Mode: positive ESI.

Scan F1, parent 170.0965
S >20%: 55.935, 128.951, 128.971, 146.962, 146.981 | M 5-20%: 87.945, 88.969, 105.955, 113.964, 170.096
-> The ion is C12H12N+. Some main peaks are unassigned, so the spectrum may be mixed. Observed at 13 s.

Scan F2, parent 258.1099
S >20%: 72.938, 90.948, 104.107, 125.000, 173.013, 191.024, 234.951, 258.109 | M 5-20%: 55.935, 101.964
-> Tentative composition C8H21NO6P+. Some main peaks are unassigned, so the spectrum may be mixed. Observed at 45 s.

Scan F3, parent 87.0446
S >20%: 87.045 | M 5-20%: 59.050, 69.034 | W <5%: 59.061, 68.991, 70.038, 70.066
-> Mass differences fit H2O to 69.034, CO to 59.050. By mass alone: 69.034 C4H5O+, 59.050 C3H7O+. No formula scored well. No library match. Observed at 96 s.

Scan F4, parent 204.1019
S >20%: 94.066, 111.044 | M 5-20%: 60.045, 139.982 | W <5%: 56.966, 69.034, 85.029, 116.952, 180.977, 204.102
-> [M+H]+ of C12H13NO2; best candidate, uncertain: [5-(anilinomethyl)furan-2-yl]methanol, OCc1ccc(CNc2ccccc2)o1. Estimated probability 0.54. Observed at 225 s.
Assigned peaks: 204.102 = C12H14NO2+ (precursor) | 111.044 = C6H7O2+ loss of C6H7N | 94.066 = C6H8N+ loss of C6H6O2 | 60.045 = C2H6NO+ loss of C10H8O
Chance of each structure for C12H13NO2 [M+H]+: [5-(anilinomethyl)furan-2-yl]methanol, OCc1ccc(CNc2ccccc2)o1 0.54 | 3-[(phenylamino)methylidene]pentane-2,4-dione, CC(=O)C(=CNc1ccccc1)C(C)=O 0.04 | none of these 0.42

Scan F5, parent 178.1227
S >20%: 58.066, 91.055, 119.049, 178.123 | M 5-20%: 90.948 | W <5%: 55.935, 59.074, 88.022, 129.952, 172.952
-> Tentative composition C11H16NO+. This spectrum alone may not be enough to confirm it. Estimated probability 0.77. Observed at 239 s.
Assigned peaks: 178.123 = C11H16NO+ (precursor) | 119.049 = C8H7O+ loss of C3H9N | 91.055 = C7H7+ loss of C4H9NO | 58.066 = C3H8N+ loss of C8H8O

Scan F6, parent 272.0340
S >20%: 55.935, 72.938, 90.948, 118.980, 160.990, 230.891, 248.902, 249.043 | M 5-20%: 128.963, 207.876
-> Likely inorganic or metal-containing ion. Estimated probability 0.80. Observed at 249 s.

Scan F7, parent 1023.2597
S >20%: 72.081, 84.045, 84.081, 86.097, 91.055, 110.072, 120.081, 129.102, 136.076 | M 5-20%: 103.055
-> By mass alone: 136.076 C8H10NO+, 129.102 C6H13N2O+, 120.081 C8H10N+, 110.072 C5H8N3+, 103.055 C8H7+, 91.055 C7H7+, 86.097 C5H12N+, 84.081 C5H10N+, 84.045 C4H6NO+, 72.081 C4H10N+. Possible markers: 136.076 (tyrosine immonium), 120.081 (phenylalanine immonium), 110.072 (histidine immonium). No formula scored well. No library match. Observed at 275 s.

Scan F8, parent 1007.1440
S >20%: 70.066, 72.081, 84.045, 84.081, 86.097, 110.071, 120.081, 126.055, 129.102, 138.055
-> By mass alone: 120.081 C8H10N+, 110.071 C5H8N3+, 86.097 C5H12N+, 84.081 C5H10N+, 84.045 C4H6NO+, 72.081 C4H10N+, 70.066 C4H8N+. Possible markers: 120.081 (phenylalanine immonium), 110.071 (histidine immonium), 86.097 (leucine or isoleucine immonium). No formula scored well. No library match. Observed at 311 s.

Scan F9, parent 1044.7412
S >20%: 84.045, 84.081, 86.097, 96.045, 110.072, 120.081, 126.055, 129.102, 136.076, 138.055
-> By mass alone: 136.076 C8H10NO+, 120.081 C8H10N+, 110.072 C5H8N3+, 96.045 C5H6NO+, 86.097 C5H12N+, 84.081 C5H10N+, 84.045 C4H6NO+. Possible markers: 136.076 (tyrosine immonium), 120.081 (phenylalanine immonium), 110.072 (histidine immonium). No formula scored well. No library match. Observed at 312 s.

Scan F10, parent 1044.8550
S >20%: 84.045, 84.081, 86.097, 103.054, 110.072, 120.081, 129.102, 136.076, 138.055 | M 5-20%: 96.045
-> By mass alone: 136.076 C8H10NO+, 129.102 C6H13N2O+, 120.081 C8H10N+, 110.072 C5H8N3+, 103.054 C8H7+, 96.045 C5H6NO+, 86.097 C5H12N+, 84.081 C5H10N+, 84.045 C4H6NO+. Possible markers: 136.076 (tyrosine immonium), 120.081 (phenylalanine immonium), 110.072 (histidine immonium). No formula scored well. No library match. Observed at 318 s.

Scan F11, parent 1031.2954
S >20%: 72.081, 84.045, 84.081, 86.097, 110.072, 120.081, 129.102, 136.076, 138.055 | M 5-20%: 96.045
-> By mass alone: 136.076 C8H10NO+, 120.081 C8H10N+, 110.072 C5H8N3+, 96.045 C5H6NO+, 86.097 C5H12N+, 84.081 C5H10N+, 84.045 C4H6NO+, 72.081 C4H10N+. Possible markers: 136.076 (tyrosine immonium), 120.081 (phenylalanine immonium), 110.072 (histidine immonium). No formula scored well. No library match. Observed at 320 s.

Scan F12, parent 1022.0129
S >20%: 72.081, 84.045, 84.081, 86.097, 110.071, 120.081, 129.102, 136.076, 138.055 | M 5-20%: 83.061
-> By mass alone: 129.102 C6H13N2O+, 120.081 C8H10N+, 110.071 C5H8N3+, 86.097 C5H12N+, 84.081 C5H10N+, 84.045 C4H6NO+, 83.061 C4H7N2+, 72.081 C4H10N+. Possible markers: 120.081 (phenylalanine immonium), 110.071 (histidine immonium), 86.097 (leucine or isoleucine immonium). No formula scored well. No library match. Observed at 326 s.

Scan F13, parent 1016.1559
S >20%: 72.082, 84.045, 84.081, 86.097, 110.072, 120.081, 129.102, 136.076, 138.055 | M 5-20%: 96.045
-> By mass alone: 129.102 C6H13N2O+, 120.081 C8H10N+, 110.072 C5H8N3+, 96.045 C5H6NO+, 86.097 C5H12N+, 84.081 C5H10N+, 84.045 C4H6NO+, 72.082 C4H10N+. Possible markers: 120.081 (phenylalanine immonium), 110.072 (histidine immonium), 86.097 (leucine or isoleucine immonium). No formula scored well. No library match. Observed at 334 s.

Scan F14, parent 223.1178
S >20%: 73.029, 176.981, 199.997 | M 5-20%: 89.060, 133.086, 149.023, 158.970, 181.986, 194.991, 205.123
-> The ion is C9H19O6+. Some main peaks are unassigned, so the spectrum may be mixed. Observed at 360 s.

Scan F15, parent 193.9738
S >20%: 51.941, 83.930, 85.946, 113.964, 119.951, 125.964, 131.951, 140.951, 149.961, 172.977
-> Likely inorganic or metal-containing ion. Estimated probability 0.80. Observed at 446 s.

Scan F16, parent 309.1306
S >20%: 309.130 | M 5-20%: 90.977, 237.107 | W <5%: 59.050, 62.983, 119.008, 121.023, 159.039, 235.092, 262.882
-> The ion is C14H22NaO6+. Another ion of the same compound would help confirm this. Observed at 506 s.

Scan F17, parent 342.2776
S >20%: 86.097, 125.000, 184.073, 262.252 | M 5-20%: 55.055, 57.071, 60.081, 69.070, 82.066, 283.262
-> By mass alone: 86.097 C5H12N+, 82.066 C5H8N+, 69.070 C5H9+, 60.081 C3H10N+, 57.071 C4H9+, 55.055 C4H7+. No formula scored well. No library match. Observed at 544 s.

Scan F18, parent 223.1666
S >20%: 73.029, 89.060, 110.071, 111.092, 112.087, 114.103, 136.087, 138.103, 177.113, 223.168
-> The ion is C10H19N6+. Another ion of the same compound would help confirm this. Estimated probability 0.90. Observed at 626 s.
Assigned peaks: 223.168 = C10H19N6+ (precursor) | 138.103 = C7H12N3+ loss of C3H7N3 | 136.087 = C7H10N3+ loss of C3H9N3 | 114.103 = C5H12N3+ loss of C5H7N3 | 112.087 = C5H10N3+ loss of C5H9N3 | 111.092 = C6H11N2+ loss of C4H8N4 | 110.071 = C5H8N3+ loss of C5H11N3

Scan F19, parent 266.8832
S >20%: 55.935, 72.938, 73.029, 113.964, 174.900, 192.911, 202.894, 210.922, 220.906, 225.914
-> Likely inorganic or metal-containing ion. Estimated probability 0.65. Observed at 750 s.

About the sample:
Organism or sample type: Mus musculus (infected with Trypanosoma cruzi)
Acquired on: Q Exactive
Preparation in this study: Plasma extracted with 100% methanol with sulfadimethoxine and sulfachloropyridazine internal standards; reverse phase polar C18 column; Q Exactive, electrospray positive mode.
Method: polar C18, positive mode, Q Exactive
Treatment: carnitine
Extract: methanol (100%)
Health: acute Chagas disease
Material: blood plasma
Latitude and longitude as deposited: 35.19 N, 97.44 W
Project: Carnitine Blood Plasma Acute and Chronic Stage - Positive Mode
